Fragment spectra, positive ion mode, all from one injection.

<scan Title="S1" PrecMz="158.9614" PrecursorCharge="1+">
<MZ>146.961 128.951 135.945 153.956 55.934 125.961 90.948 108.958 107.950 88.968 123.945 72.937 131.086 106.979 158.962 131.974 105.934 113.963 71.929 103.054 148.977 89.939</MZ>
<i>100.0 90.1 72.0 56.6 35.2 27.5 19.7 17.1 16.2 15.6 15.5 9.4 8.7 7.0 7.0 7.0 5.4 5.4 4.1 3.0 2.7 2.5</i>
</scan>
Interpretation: Likely inorganic or metal-containing ion. Estimated probability 0.80. Eluted at 219 s.

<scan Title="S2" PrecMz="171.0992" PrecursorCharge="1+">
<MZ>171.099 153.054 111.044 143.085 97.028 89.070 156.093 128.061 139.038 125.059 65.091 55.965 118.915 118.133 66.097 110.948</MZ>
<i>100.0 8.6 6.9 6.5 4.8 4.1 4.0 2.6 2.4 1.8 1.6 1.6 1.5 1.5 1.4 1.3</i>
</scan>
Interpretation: Small ions: 111.044 C6H7O2+, 97.028 C5H5O2+. No confident formula. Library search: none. Eluted at 223 s.

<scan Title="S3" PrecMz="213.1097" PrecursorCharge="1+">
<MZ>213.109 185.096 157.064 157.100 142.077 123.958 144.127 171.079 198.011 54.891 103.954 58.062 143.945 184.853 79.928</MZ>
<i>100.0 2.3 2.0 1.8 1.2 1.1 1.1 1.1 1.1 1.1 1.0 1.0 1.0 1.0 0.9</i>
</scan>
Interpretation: Ion formula probably C9H18NaO4+. Another ion of the same compound would help confirm this. Eluted at 230 s.

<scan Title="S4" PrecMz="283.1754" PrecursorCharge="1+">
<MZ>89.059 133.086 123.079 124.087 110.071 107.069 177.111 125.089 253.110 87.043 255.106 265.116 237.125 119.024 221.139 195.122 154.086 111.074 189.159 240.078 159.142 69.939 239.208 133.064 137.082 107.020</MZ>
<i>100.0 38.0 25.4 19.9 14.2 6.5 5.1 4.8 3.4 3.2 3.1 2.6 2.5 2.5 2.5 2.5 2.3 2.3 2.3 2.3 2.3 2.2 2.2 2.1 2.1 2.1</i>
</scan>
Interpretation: [M+H]+ of C12H26O7; probably Hexaethylene glycol, OCCOCCOCCOCCOCCOCCO or a near isomer. Estimated probability 0.71. Eluted at 231 s.
Peak assignments: 133.086: C6H13O3+ (C6H14O4 lost) | 107.069: C4H11O3+ (C8H16O4 lost) | 89.059: C4H9O2+ (C8H18O5 lost)
Structure candidates for C12H26O7 [M+H]+, most likely first: 0.40 Hexaethylene glycol, OCCOCCOCCOCCOCCOCCO | 0.60 other

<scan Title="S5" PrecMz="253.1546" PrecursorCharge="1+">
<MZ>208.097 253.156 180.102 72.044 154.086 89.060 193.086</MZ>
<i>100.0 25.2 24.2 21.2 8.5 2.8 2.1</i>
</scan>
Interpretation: Ion C13H21N2O3+, likely [M+H]+ of C13H20N2O3; structure open. Estimated probability 0.75. Eluted at 236 s.
Peak assignments: 253.156: precursor | 208.097: C11H14NO3+ (C2H7N lost) | 180.102: C10H14NO2+ (C3H7NO lost) | 154.086: C8H12NO2+ (C5H9NO lost) | 72.044: C3H6NO+ (C10H15NO2 lost)
Structure candidates for C13H20N2O3 [M+H]+, most likely first: 0.06 COc1ccc(OC(=O)N(C)C)c(CN(C)C)c1 | 0.04 COc1ccc(CN(C)C)c(OC(=O)N(C)C)c1 | 0.90 other

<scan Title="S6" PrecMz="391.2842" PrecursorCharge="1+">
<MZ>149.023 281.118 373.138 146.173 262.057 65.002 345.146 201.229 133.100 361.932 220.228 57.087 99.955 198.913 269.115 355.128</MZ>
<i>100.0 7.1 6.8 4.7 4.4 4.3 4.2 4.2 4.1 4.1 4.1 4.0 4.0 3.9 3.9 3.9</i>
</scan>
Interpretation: [M+H]+ of C24H38O4; a weak lead is Diisooctyl phthalate, CC(C)CCCCCOC(=O)c1ccccc1C(=O)OCCCCCC(C)C or something close to it. Estimated probability 0.60. Eluted at 236 s.
Peak assignments: 149.023: C8H5O3+ | 65.002: C4HO+
Structure candidates for C24H38O4 [M+H]+, most likely first: 0.07 Dioctyl Phthalate, CCCCCCCCOC(=O)c1ccccc1C(=O)OCCCCCCCC | 0.06 Diisooctyl phthalate, CC(C)CCCCCOC(=O)c1ccccc1C(=O)OCCCCCC(C)C | 0.87 other

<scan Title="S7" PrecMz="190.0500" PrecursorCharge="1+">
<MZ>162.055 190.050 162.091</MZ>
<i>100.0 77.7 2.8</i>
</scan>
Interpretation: [M+H]+ of C10H7NO3; best candidate, uncertain: Kynurenic acid, O=C(O)c1cc(=O)c2ccccc2[nH]1. Estimated probability 0.52. Eluted at 238 s.
Peak assignments: 190.050: precursor | 162.055: C9H8NO2+ (CO lost)
Structure candidates for C10H7NO3 [M+H]+, most likely first: 0.52 Kynurenic acid, O=C(O)c1cc(=O)c2ccccc2[nH]1 | 0.06 8-hydroxy-2-quinolinecarboxylic acid, O=C(O)c1ccc2cccc(O)c2n1 | 0.42 other

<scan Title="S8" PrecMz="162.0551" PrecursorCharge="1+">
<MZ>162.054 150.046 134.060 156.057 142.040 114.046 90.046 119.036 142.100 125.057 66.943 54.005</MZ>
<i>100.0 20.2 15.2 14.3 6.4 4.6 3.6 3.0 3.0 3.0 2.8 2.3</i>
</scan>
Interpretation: Ion formula probably C9H8NO2+. Eluted at 241 s.

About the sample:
Source given for the study: environmental samples
Instrument: Q Exactive
Preparation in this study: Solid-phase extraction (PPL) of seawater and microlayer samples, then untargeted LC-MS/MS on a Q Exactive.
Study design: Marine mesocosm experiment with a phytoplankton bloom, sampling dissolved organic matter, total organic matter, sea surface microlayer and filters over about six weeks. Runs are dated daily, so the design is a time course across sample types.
Material: sea surface microlayer
Setting: seaspray mesocosm
Extract: solid-phase extraction (PPL)
Title: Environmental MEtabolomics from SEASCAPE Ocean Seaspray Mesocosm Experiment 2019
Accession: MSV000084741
